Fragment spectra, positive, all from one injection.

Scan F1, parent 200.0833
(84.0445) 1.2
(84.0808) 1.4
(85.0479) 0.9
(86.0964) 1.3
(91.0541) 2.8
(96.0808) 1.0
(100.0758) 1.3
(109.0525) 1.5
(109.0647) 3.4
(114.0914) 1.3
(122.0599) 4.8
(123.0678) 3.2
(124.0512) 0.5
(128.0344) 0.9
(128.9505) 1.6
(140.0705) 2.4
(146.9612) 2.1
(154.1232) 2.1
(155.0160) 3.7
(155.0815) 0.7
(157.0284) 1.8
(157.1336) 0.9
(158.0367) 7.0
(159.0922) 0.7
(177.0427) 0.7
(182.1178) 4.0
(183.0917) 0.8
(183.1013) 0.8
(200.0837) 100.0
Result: Neutral losses: C3H6 to 158.0367. Low-mass fragments fit 122.0599 C7H8NO+, 114.0914 C6H12NO+, 109.0647 C7H9O+, 100.0758 C5H10NO+, 96.0808 C6H10N+, 91.0541 C7H7+, 86.0964 C5H12N+, 84.0808 C5H10N+, 84.0445 C4H6NO+. Often a marker: 91.0541 (benzyl or tropylium), 86.0964 (leucine or isoleucine immonium), 84.0808 (lysine or pipecolate immonium); isomers are possible. Elutes at 2.0 min.

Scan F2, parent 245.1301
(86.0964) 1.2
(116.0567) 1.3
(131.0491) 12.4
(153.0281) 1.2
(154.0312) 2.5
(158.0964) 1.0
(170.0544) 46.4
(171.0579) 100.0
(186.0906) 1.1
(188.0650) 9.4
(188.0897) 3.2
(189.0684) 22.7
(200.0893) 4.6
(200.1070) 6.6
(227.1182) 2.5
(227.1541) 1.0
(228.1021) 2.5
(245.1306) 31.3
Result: Best ion formula, uncertain: C3H17N8O5+. Possibly formed in the source. Much of the strong signal is not assigned to this ion. Elutes at 2.6 min.

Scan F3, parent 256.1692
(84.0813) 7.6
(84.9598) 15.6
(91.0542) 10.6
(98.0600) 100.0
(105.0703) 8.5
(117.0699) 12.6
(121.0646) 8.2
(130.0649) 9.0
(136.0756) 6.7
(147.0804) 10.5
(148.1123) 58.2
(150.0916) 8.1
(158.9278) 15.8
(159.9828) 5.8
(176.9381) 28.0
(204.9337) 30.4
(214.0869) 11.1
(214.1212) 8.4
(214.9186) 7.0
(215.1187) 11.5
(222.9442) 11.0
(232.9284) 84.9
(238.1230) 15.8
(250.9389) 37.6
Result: Ion formula C17H22NO+; adduct and structure open. Elutes at 3.2 min.

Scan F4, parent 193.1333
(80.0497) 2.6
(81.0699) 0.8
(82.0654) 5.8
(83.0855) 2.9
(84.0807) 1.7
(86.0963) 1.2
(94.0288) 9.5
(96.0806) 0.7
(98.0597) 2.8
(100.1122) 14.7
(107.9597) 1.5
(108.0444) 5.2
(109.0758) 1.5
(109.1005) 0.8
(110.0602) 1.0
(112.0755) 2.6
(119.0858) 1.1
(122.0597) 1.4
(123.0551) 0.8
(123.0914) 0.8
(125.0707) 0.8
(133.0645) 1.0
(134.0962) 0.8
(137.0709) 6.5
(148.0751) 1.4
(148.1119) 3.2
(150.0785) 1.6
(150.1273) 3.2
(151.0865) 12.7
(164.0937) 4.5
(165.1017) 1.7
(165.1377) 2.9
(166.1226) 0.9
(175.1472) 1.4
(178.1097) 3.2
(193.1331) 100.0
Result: Likely formula C11H16N2O ([M+H]+, ion C11H17N2O+). Elutes at 3.4 min.
Fragment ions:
m/z 80.0497 C5H6N+ (loss of C6H11NO)
m/z 81.0699 C6H9+ (loss of C5H8N2O)
m/z 82.0654 C5H8N+ (loss of C6H9NO)
m/z 83.0855 C6H11+ (loss of C5H6N2O)
m/z 84.0807 C5H10N+ (loss of C6H7NO)
m/z 86.0963 C5H12N+ (loss of C6H5NO)
m/z 94.0288 C5H4NO+ (loss of C6H13N)
m/z 96.0806 C6H10N+ (loss of C5H7NO)
m/z 98.0597 C5H8NO+ (loss of C6H9N)
m/z 100.1122 C6H14N+ (loss of C5H3NO)
m/z 108.0444 C6H6NO+ (loss of C5H11N)
m/z 109.0758 C6H9N2+ (loss of C5H8O)
m/z 109.1005 C8H13+ (loss of C3H4N2O)
m/z 110.0602 C6H8NO+ (loss of C5H9N)
m/z 112.0755 C6H10NO+ (loss of C5H7N)
m/z 119.0858 C9H11+ (loss of C2H6N2O)
m/z 122.0597 C7H8NO+ (loss of C4H9N)
m/z 123.0551 C6H7N2O+ (loss of C5H10)
m/z 123.0914 C7H11N2+ (loss of C4H6O)
m/z 125.0707 C6H9N2O+ (loss of C5H8)
m/z 133.0645 C9H9O+ (loss of C2H8N2)
m/z 134.0962 C9H12N+ (loss of C2H5NO)
m/z 137.0709 C7H9N2O+ (loss of C4H8)
m/z 148.0751 C9H10NO+ (loss of C2H7N)
m/z 148.1119 C10H14N+ (loss of CH3NO)
m/z 150.0785 C8H10N2O+•
m/z 150.1273 C10H16N+ (loss of HNCO)
m/z 151.0865 C8H11N2O+ (loss of C3H6)
m/z 164.0937 C9H12N2O+•
m/z 165.1017 C9H13N2O+ (loss of C2H4)
m/z 165.1377 C10H17N2+ (loss of CO)
m/z 166.1226 C10H16NO+ (loss of HCN)
m/z 178.1097 C10H14N2O+•
m/z 193.1331 precursor

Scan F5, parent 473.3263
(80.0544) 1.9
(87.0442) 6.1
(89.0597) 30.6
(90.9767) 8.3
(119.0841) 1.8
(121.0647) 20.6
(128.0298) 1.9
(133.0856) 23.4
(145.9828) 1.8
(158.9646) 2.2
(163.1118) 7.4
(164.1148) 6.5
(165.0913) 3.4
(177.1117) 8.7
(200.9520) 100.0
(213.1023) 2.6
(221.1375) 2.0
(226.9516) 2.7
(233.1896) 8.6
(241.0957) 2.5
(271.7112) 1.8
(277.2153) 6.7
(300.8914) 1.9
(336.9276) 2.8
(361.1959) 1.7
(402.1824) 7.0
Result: Low-mass fragments fit 163.1118 C11H15O+, 121.0647 C8H9O+, 89.0597 C4H9O2+, 87.0442 C4H7O2+. Often a marker: 89.0597 (polyethylene glycol unit); isomers are possible. Elutes at 5.2 min.

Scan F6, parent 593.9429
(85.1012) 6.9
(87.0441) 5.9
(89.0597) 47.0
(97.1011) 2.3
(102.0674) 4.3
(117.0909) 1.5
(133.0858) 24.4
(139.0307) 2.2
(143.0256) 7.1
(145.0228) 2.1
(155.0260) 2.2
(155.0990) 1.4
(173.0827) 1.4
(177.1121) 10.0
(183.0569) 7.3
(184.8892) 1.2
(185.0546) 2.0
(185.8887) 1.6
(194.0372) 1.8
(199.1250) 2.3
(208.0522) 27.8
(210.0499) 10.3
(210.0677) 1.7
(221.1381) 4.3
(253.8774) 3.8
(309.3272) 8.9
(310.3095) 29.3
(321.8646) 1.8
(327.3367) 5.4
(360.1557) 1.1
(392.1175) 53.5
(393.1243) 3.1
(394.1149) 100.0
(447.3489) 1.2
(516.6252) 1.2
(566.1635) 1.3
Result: Low-mass fragments fit 133.0858 C6H13O3+, 89.0597 C4H9O2+, 87.0441 C4H7O2+, 85.1012 C6H13+. Often a marker: 133.0858 (polyethylene glycol unit), 89.0597 (polyethylene glycol unit); isomers are possible. Elutes at 7.2 min.

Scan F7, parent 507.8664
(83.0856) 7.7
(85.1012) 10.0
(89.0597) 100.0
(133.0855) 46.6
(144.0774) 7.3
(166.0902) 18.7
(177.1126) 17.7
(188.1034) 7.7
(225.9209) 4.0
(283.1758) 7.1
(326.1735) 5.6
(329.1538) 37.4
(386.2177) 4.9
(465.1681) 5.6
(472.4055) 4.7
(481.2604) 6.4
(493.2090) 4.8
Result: Low-mass fragments fit 89.0597 C4H9O2+, 85.1012 C6H13+, 83.0856 C6H11+. Often a marker: 89.0597 (polyethylene glycol unit); isomers are possible. Elutes at 7.3 min.

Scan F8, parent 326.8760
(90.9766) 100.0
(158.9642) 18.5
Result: Probably not a sample metabolite as such: salt cluster ion, C2H6O6Cl2Na4K+. Elutes at 9.7 min.

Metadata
Organisms in the study include: Homo sapiens, Petrolisthes galathinus 'White Teeth'
Mass spectrometer: Q Exactive
Sample: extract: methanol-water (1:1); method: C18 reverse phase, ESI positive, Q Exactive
Project: phase2 1000 teeth
